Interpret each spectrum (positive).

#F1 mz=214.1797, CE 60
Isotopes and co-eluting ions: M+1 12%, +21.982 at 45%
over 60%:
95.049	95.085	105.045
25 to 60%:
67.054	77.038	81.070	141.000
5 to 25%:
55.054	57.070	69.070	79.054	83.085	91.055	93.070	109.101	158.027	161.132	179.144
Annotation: The ion is C12H24NO2+. Retention 444 s.
Assigned peaks: m/z 55.054 C4H7+ (C8H17NO2 lost); m/z 57.070 C4H9+ (C8H15NO2 lost); m/z 67.054 C5H7+ (C7H17NO2 lost); m/z 69.070 C5H9+ (C7H15NO2 lost); m/z 77.038 C6H5+ (C6H19NO2 lost); m/z 79.054 C6H7+ (C6H17NO2 lost); m/z 81.070 C6H9+ (C6H15NO2 lost); m/z 83.085 C6H11+ (C6H13NO2 lost); m/z 91.055 C7H7+ (C5H17NO2 lost); m/z 93.070 C7H9+ (C5H15NO2 lost); m/z 95.049 C6H7O+ (C6H17NO lost); m/z 95.085 C7H11+ (C5H13NO2 lost); m/z 109.101 C8H13+ (C4H11NO2 lost); m/z 161.132 C12H17+ (2 H2O + NH3 lost); m/z 179.144 C12H19O+ (H2O + NH3 lost)

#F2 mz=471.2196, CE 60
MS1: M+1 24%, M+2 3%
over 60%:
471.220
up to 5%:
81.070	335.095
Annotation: The ion is C21H36NaO10+. This scan alone may not settle the call. Retention 436 s.
Assigned peaks: m/z 81.070 C6H9+; m/z 335.095 C11H20NaO10+ (C10H16 lost); m/z 471.220 C21H36NaO10+ (precursor)
Chance of each structure for C21H36O10 [M+Na]+: C=CC(C)(CCC=C(C)C)OC1OC(COC2OC(CO)C(O)C2O)C(O)C(O)C1O: 22%; Linalyl beta-vicianoside, C=CC(C)(CCC=C(C)C)OC1OC(COC2OCC(O)C(O)C2O)C(O)C(O)C1O: 10%; C=CC(C)(CCC=C(C)C)OC1OC(COC2OCC(O)(CO)C2O)C(O)C(O)C1O: 3%; CC(C)=CCCC(C)=CCOC1OC(COC2OC(CO)C(O)C2O)C(O)C(O)C1O: 3%; not listed: 62%

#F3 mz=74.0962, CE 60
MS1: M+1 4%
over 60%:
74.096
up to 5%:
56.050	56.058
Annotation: The ion is C4H12N+. This scan alone may not settle the call. Retention 445 s.

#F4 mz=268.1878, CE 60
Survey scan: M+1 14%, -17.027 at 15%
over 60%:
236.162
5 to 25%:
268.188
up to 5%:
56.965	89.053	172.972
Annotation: Best ion formula, uncertain: C13H27NNaO3+. Retention 443 s.
Assigned peaks: m/z 236.162 C12H23NNaO2+ (CH4O lost); m/z 268.188 C13H27NNaO3+ (precursor)

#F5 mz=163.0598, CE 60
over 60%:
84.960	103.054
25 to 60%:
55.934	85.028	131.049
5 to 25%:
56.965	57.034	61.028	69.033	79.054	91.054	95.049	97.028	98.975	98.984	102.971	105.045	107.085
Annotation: The ion is C6H11O5+. Another ion of the same compound would help confirm this. Some main peaks are unassigned, so the spectrum may be mixed. The spectrum may be mixed. Retention 433 s.

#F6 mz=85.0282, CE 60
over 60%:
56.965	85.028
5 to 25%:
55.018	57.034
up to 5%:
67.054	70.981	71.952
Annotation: The ion is C4H5O2+. May be an in-source fragment. The spectrum may be mixed. Retention 432 s.

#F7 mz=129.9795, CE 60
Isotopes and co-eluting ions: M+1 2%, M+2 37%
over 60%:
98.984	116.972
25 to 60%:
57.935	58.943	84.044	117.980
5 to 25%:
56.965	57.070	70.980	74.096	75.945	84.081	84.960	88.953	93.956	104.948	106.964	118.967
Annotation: Reads as inorganic or metal-containing ion. Retention 442 s.

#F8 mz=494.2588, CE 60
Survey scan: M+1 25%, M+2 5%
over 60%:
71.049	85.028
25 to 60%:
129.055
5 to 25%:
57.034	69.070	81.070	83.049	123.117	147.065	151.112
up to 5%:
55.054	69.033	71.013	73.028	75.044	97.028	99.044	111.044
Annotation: Tentatively CC(C)=CCCC(C)=CC(=O)OC1OC(COC2OC(C)C(O)C(O)C2O)C(O)C(O)C1O or a related isomer (C22H36O11, [M+NH4]+). Retention 443 s.
Assigned peaks: m/z 55.054 C4H7+; m/z 57.034 C3H5O+; m/z 69.033 C4H5O+; m/z 69.070 C5H9+; m/z 71.049 C4H7O+; m/z 75.044 C3H7O2+; m/z 81.070 C6H9+; m/z 83.049 C5H7O+; m/z 85.028 C4H5O2+; m/z 111.044 C6H7O2+; m/z 123.117 C9H15+; m/z 129.055 C6H9O3+; m/z 147.065 C6H11O4+; m/z 151.112 C10H15O+
Chance of each structure for C22H36O11 [M+NH4]+: CC(C)=CCCC(C)=CC(=O)OC1OC(COC2OC(C)C(O)C(O)C2O)C(O)C(O)C1O: 22%; not listed: 78%

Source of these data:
Species: Quercus ilex
MS platform: Thermo Q Exactive Orbitrap
Sample: time: day 12; method: positive mode; material: leaf; treatment: combined stress (P. cinnamomi inoculation plus drought); chromatography: Reversed phase; ACQUITY UPLC BEH C18 (100 x 2.1mm,1.7um)
Project: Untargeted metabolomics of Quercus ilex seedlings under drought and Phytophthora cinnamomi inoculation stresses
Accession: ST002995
